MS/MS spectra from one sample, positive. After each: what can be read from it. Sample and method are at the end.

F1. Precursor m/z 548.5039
dominant	282.2786 [C18H36NO+], 300.2889 [C18H38NO2+], 548.5054 [C35H66NO3+ precursor]
major	81.0700 [C6H9+], 95.0856 [C7H11+], 296.2941 [C19H38NO+], 301.2920, 530.4927 [C35H64NO2+]
minor	292.2629 [C19H34NO+], 531.4960
Identity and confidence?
Tentative composition C35H66NO3+. This spectrum alone may not be enough to confirm it. tR 8.6 min.

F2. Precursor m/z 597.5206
dominant	597.5221 [C35H69N2O5+ precursor]
minor	81.0702 [C6H9+], 83.0856 [C6H11+], 89.0597, 95.0863 [C7H11+], 133.0857
trace	85.1021 [C6H13+], 97.1021 [C7H13+], 109.1022 [C8H13+], 563.5139
What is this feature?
Tentative composition C35H69N2O5+. tR 8.6 min.
Possible structures for C35H65NO5 [M+NH4]+ (probability): 2-[9-[(Z)-tridec-9-enoyl]oxyicosanoylamino]acetic acid, CCCC=CCCCCCCCC(=O)OC(CCCCCCCCCCC)CCCCCCCC(=O)NCC(=O)O (10%) | 2-[9-[(Z)-tetradec-9-enoyl]oxynonadecanoylamino]acetic acid, CCCCC=CCCCCCCCC(=O)OC(CCCCCCCCCC)CCCCCCCC(=O)NCC(=O)O (6%) | 2-[9-[(Z)-pentadec-9-enoyl]oxyoctadecanoylamino]acetic acid, CCCCCC=CCCCCCCCC(=O)OC(CCCCCCCCC)CCCCCCCC(=O)NCC(=O)O (3%) | 2-[[(Z)-9-undecanoyloxydocos-13-enoyl]amino]acetic acid, CCCCCCCCC=CCCCC(CCCCCCCC(=O)NCC(=O)O)OC(=O)CCCCCCCCCC (3%) | something else (78%)

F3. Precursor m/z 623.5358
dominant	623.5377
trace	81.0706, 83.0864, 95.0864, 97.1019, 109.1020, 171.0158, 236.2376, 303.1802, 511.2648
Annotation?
Small ions: 109.1020 C8H13+, 97.1019 C7H13+, 95.0864 C7H11+, 83.0864 C6H11+, 81.0706 C6H9+. Candidate ion formulas, none certain: C37H71N2O5+ (score 0.35, explains 66%). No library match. tR 8.7 min.

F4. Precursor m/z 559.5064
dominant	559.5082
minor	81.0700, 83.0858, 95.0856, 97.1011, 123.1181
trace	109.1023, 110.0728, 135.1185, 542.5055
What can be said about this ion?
Small ions: 97.1011 C7H13+, 95.0856 C7H11+, 83.0858 C6H11+, 81.0700 C6H9+. Candidate ion formulas, none certain: C37H67O3+ (score 0.14, explains 51%). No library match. tR 8.6 min.

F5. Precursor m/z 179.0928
dominant	137.0822 [C6H9N4+]
major	95.0604 [C5H7N2+], 179.0928 [C8H11N4O+ precursor]
minor	110.0713 [C5H8N3+], 120.0557 [C6H6N3+], 136.0869 [C7H10N3+], 138.0861
trace	96.0558, 138.1020, 161.0822
Best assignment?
Ion C8H11N4O+, likely [M+H]+ of C8H10N4O; structure open. tR 8.7 min.

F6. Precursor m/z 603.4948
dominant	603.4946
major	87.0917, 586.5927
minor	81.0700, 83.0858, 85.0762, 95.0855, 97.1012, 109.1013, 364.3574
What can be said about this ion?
Tentative composition C36H68NaO5+. A better scan would help confirm this. tR 8.7 min.

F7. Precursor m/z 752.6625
dominant	85.1013 [C6H13+]
major	83.0857 [C6H11+], 97.1012 [C7H13+], 99.1168 [C7H15+], 111.1168 [C8H15+], 117.0910 [C6H13O2+], 311.3301 [C21H43O+], 447.3463
minor	113.1326 [C8H17+], 369.3722 [C24H49O2+]
Which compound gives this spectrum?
Ion C42H90NO9+, likely [M+NH4]+ of C42H86O9; structure open. Class: Organooxygen compounds. tR 8.7 min.
Possible structures for C42H86O9 [M+NH4]+ (probability): CCCCCCCCCCCCCCCCCCOCC(C)OCC(C)OCC(C)OCC(C)OCC(C)OCC(C)OCC(C)OCC(C)O (in silico) (20%) | something else (80%)

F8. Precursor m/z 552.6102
dominant	296.3303 [C20H42N+], 552.6077 [C37H78NO+ precursor]
major	297.3331
minor	81.0700 [C6H9+], 83.0857 [C6H11+], 85.1013 [C6H13+], 95.0855 [C7H11+], 97.1012 [C7H13+], 109.1012 [C8H13+], 534.5981 [C37H76N+]
What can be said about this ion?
Tentative composition C37H78NO+. A better scan would help confirm this. tR 8.7 min.

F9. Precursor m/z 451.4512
dominant	83.0856 [C6H11+], 135.1167, 219.2108 [C16H27+], 237.2212 [C16H29O+]
major	81.0700 [C6H9+], 85.1013 [C6H13+], 95.0855 [C7H11+], 97.1012 [C7H13+], 121.1011, 149.1325 [C11H17+]
Which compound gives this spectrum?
Tentative composition C30H59O2+. tR 8.7 min.

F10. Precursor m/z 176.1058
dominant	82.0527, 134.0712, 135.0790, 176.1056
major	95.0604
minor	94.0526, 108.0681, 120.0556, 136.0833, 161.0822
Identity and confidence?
Tentative composition C11H14NO+. This spectrum alone may not be enough to confirm it. tR 8.6 min.

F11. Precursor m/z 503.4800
dominant	81.0700 [C6H9+], 83.0856 [C6H11+], 95.0856 [C7H11+], 97.1012 [C7H13+], 109.1013 [C8H13+], 191.1795 [C14H23+], 208.2059
major	121.1011, 135.1169, 209.1898 [C14H25O+]
Annotation?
A weak lead: FA 34:3, C34H62O2, [M+H]+. tR 8.7 min.

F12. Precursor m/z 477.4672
dominant	83.0857 [C6H11+], 95.0856 [C7H11+], 97.1012 [C7H13+]
major	81.0700 [C6H9+], 109.1013 [C8H13+], 111.1169 [C8H15+], 121.1010, 135.1167, 149.1326 [C11H17+], 191.1792 [C14H23+]
Identity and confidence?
Ion C32H61O2+, likely [M+H]+ of C32H60O2; structure open. Class: Fatty Acyls. tR 8.7 min.
Possible structures for C32H60O2 [M+H]+ (probability): tetradecyl (8Z,11Z)-octadeca-8,11-dienoate, CCCCCCC=CCC=CCCCCCCC(=O)OCCCCCCCCCCCCCC (28%) | 11-methyltridecyl (9Z,12Z)-octadeca-9,12-dienoate, CCCCCC=CCC=CCCCCCCCC(=O)OCCCCCCCCCCC(C)CC (9%) | 12-methyltridecyl (9Z,12Z)-octadeca-9,12-dienoate, CCCCCC=CCC=CCCCCCCCC(=O)OCCCCCCCCCCCC(C)C (4%) | something else (59%)

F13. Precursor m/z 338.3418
dominant	83.0856 [C6H11+], 97.1012 [C7H13+], 338.3415 [C22H44NO+ precursor]
major	81.0700 [C6H9+], 95.0855 [C7H11+], 109.1012 [C8H13+], 111.1168 [C8H15+], 135.1168, 303.3039 [C22H39+], 321.3148 [C22H41O+]
Annotation?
Ion C22H44NO+, likely [M+H]+ of C22H43NO; structure open. tR 8.7 min.

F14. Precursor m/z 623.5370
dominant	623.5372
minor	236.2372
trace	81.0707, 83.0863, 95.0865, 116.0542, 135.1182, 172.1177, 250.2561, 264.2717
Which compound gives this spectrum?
Small ions: 95.0865 C7H11+, 83.0863 C6H11+, 81.0707 C6H9+. No confident formula. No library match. tR 8.6 min.

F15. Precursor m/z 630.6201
dominant	612.6078 [C42H78NO+], 613.6111, 630.6201 [C42H80NO2+ precursor]
major	81.0700 [C6H9+], 83.0856 [C6H11+], 93.0699 [C7H9+], 95.0856 [C7H11+], 264.2683 [C18H34N+], 390.3733 [C26H48NO+]
minor	97.1012 [C7H13+]
Annotation?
Tentative composition C42H80NO2+. A better scan would help confirm this. tR 8.7 min.

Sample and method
The study covers: Homo sapiens, Propionibacterium acnes
Instrument: Q Exactive
Preparation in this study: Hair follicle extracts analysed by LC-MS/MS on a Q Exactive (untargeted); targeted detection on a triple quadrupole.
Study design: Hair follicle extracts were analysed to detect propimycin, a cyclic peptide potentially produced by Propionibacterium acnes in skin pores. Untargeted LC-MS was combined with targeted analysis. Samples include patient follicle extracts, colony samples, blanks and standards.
Data set: hair follicles propimycin detection
